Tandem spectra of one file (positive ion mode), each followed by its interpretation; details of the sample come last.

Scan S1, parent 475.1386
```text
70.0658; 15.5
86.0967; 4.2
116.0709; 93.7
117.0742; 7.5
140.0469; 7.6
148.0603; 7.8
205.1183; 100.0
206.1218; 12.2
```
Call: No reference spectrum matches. No formula scored well. By mass alone: 116.0709 C5H10NO2+, 70.0658 C4H8N+. Possible markers: 70.0658 (proline immonium). It comes off at 74 s.

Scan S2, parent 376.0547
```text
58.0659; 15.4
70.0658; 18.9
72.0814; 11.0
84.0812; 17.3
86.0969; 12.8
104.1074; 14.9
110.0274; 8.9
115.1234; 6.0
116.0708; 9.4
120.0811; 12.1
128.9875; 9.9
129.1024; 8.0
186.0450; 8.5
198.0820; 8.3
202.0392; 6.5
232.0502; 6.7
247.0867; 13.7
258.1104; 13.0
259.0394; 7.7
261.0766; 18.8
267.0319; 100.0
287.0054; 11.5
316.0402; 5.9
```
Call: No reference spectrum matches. No formula scored well. By mass alone: 129.1024 C6H13N2O+, 120.0811 C8H10N+, 116.0708 C5H10NO2+, 115.1234 C6H15N2+, 104.1074 C5H14NO+, 86.0969 C5H12N+, 84.0812 C5H10N+, 72.0814 C4H10N+, 70.0658 C4H8N+. Possible markers: 84.0812 (lysine or pipecolate immonium), 70.0658 (proline immonium). It comes off at 75 s.

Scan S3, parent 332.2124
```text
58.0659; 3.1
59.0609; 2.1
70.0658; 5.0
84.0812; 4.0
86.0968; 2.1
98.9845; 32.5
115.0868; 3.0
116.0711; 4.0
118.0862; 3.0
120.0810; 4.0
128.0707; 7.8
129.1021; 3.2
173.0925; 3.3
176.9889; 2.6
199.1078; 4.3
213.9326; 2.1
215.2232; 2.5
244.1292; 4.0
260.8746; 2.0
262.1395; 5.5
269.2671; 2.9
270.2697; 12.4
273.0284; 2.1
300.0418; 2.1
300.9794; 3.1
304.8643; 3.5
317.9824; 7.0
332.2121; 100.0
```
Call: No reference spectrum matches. No formula scored well. By mass alone: 128.0707 C6H10NO2+, 120.0810 C8H10N+, 118.0862 C5H12NO2+, 116.0711 C5H10NO2+, 115.0868 C5H11N2O+, 86.0968 C5H12N+, 84.0812 C5H10N+, 70.0658 C4H8N+, 59.0609 C2H7N2+. Possible markers: 70.0658 (proline immonium). It comes off at 74 s.

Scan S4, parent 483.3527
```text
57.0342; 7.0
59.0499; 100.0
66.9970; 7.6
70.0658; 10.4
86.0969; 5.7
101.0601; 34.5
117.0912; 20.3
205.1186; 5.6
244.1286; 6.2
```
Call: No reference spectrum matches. No formula scored well. By mass alone: 117.0912 C6H13O2+, 101.0601 C5H9O2+, 86.0969 C5H12N+, 70.0658 C4H8N+. It comes off at 73 s.

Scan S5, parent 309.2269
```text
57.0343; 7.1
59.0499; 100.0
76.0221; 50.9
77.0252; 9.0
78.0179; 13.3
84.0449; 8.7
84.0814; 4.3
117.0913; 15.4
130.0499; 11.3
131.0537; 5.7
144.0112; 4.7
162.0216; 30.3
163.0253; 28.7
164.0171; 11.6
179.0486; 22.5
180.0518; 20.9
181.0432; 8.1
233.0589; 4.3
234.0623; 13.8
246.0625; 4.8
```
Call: Likely formula C15H32O6 ([M+H]+, ion C15H33O6+). Some main peaks are unassigned, so the spectrum may be mixed. It comes off at 74 s.

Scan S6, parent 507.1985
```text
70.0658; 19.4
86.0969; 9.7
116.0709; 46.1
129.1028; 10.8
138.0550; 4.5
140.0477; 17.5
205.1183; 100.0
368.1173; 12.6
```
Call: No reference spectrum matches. Candidate ion formulas, none certain: C25H27N6O6+ (77% of fragment height). By mass alone: 129.1028 C6H13N2O+, 116.0709 C5H10NO2+, 86.0969 C5H12N+, 70.0658 C4H8N+. Possible markers: 70.0658 (proline immonium). It comes off at 74 s.

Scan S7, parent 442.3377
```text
57.0343; 6.9 C3H5O+
59.0499; 100.0 C3H7O+
70.0658; 6.0
110.0719; 4.3
116.0708; 5.0
117.0912; 35.0 C6H13O2+
127.0326; 8.1
168.0763; 5.5
175.1190; 7.2
175.1334; 6.3 C9H19O3+
197.0859; 4.5
202.0647; 5.0
205.1185; 7.8
252.9456; 6.1
340.9611; 15.3
```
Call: [M+NH4]+ of C21H44O8, probably PPG (7), CC(O)COC(C)COC(C)COC(C)COC(C)COC(C)COC(C)CO. Class: Organooxygen compounds. It comes off at 73 s.
Structure candidates for C21H44O8 [M+NH4]+, most likely first: PPG (7), CC(O)COC(C)COC(C)COC(C)COC(C)COC(C)COC(C)CO (73%); something else (27%)

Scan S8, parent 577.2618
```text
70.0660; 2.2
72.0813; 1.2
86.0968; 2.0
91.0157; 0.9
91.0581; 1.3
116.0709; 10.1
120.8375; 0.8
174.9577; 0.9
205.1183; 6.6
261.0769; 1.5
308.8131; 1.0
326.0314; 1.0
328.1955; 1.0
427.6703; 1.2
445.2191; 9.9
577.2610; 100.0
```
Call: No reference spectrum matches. No formula scored well. By mass alone: 116.0709 C5H10NO2+, 86.0968 C5H12N+, 72.0813 C4H10N+. Possible markers: 86.0968 (leucine or isoleucine immonium). It comes off at 75 s.

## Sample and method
Organism or sample type: Bathymodiolus brooksi
Acquired on: Q Exactive
Preparation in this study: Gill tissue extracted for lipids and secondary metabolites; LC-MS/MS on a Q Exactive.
Material: gill tissue
Dataset: Bathymodiolus comp
Repository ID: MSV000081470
